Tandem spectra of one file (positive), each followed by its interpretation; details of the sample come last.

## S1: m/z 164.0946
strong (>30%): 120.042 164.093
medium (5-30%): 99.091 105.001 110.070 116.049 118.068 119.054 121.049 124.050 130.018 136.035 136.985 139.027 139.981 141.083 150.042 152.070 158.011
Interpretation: By mass alone: 99.091 C5H11N2+. Formula: undetermined. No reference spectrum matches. tR 34 s.

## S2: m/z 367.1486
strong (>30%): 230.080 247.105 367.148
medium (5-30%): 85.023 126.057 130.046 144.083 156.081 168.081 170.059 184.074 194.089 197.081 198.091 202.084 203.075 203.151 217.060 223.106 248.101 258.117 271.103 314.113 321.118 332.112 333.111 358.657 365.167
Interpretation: Mass differences fit H2O + NH3 to 332.112. Formula: undetermined. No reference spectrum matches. tR 35 s.

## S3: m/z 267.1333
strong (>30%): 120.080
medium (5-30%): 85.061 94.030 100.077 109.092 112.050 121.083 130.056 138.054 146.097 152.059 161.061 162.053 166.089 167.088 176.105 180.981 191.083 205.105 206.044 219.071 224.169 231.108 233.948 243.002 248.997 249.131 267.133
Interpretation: Ion formula probably C13H19N2O4+. Class: Carboxylic acids and derivatives. tR 38 s.
Peak formulas, by exact mass: 120.080 = C8H10N+ | 138.054 = C7H8NO2+ | 267.133 = C13H19N2O4+ (precursor)

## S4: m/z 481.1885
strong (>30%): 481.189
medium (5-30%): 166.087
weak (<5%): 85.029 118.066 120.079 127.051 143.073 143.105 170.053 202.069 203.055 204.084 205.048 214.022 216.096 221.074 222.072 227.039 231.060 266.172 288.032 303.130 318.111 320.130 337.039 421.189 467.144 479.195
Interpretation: By mass alone: 118.066 C8H8N+, 85.029 C4H5O2+. Formula: undetermined. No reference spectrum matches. tR 39 s.

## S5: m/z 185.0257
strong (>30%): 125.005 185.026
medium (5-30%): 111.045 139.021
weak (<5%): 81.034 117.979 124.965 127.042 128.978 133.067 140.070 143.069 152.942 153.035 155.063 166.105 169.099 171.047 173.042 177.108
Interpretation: Mass differences fit CH2O2 to 139.021, C2H4O2 to 125.005. Candidate ion formulas, none certain: C8H9O3S+ (score 0.62, explains 42%). Top candidate: [M+H]+ of C8H8O3S. Under C8H9O3S+: assigned ions: 139.021 C7H7OS+, 125.005 C6H5OS+, 111.045 C6H7O2+, 81.034 C5H5O+. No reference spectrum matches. tR 47 s.

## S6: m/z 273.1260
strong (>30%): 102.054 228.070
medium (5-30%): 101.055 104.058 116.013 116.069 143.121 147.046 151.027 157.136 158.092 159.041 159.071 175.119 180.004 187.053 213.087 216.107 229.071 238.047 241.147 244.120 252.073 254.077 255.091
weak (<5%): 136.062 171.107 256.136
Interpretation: By mass alone: 116.069 C5H10NO2+, 102.054 C4H8NO2+. Formula: undetermined. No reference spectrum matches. tR 53 s.

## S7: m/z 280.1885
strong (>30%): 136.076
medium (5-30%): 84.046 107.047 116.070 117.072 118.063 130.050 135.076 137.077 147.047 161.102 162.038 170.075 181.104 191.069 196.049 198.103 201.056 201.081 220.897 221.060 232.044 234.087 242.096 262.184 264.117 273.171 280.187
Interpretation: By mass alone: 130.050 C5H8NO3+, 116.070 C5H10NO2+. Formula: undetermined. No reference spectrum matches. tR 70 s.

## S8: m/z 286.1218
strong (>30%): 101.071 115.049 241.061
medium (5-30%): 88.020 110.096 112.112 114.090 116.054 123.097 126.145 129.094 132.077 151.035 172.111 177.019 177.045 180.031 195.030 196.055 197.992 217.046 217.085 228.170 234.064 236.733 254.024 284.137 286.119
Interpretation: By mass alone: 115.049 C4H7N2O2+, 112.112 C7H14N+, 110.096 C7H12N+, 101.071 C4H9N2O+. Formula: undetermined. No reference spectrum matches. tR 79 s.

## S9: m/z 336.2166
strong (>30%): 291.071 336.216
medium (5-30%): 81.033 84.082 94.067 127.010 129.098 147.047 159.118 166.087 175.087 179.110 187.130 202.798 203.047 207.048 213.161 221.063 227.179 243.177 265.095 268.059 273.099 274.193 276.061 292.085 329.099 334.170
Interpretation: Ion formula probably C19H30NO4+. This scan alone may not settle the call. Some main peaks are unassigned, so the spectrum may be mixed. tR 109 s.

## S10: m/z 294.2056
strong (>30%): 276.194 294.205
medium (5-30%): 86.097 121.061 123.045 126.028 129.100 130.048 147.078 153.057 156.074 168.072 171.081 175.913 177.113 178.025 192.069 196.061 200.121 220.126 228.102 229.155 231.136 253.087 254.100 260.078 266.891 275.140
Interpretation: C17H28NO3+; most likely C17H27NO3 as [M+H]+. No structure assigned. tR 114 s.

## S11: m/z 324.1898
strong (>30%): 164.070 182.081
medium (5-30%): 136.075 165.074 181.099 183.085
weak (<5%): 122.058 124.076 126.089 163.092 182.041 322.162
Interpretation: Ion formula probably C16H26N3O4+. tR 115 s.
Peak formulas, by exact mass: 136.075 = C8H10NO+ | 164.070 = C9H10NO2+ | 182.081 = C9H12NO3+

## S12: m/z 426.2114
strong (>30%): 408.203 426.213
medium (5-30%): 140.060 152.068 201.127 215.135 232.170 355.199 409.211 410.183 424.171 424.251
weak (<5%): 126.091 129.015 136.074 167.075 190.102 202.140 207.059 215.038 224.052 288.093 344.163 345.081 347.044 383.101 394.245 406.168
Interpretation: Ion formula probably C21H32NO8+. This scan alone may not settle the call. tR 120 s.

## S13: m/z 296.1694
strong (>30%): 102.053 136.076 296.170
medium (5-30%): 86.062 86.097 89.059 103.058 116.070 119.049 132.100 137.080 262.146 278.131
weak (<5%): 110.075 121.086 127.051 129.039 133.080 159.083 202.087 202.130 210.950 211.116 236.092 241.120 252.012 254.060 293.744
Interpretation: By mass alone: 136.076 C8H10NO+, 116.070 C5H10NO2+, 89.059 C4H9O2+. Formula: undetermined. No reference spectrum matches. tR 123 s.

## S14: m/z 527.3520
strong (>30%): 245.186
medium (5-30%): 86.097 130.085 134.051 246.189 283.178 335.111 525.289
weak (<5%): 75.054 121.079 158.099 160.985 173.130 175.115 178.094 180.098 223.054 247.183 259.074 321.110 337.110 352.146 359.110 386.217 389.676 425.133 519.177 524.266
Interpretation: By mass alone: 86.097 C5H12N+. Candidate ion formulas, none certain: C28H51N2O5S+ (score 0.12, explains 61%). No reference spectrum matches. tR 128 s.

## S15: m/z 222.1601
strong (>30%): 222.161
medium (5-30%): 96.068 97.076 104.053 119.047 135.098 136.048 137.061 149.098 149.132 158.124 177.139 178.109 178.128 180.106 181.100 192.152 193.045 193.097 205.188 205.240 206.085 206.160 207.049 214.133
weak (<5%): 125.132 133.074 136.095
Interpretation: Ion formula probably C12H20N3O+. tR 135 s.

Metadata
Organism or sample type: Homo sapiens
MS platform: maXis
Study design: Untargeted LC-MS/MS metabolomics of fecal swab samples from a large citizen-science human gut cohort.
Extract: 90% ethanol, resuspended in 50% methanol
Material: feces
Clinical group: healthy
Dataset: AmericanGut3K dataset
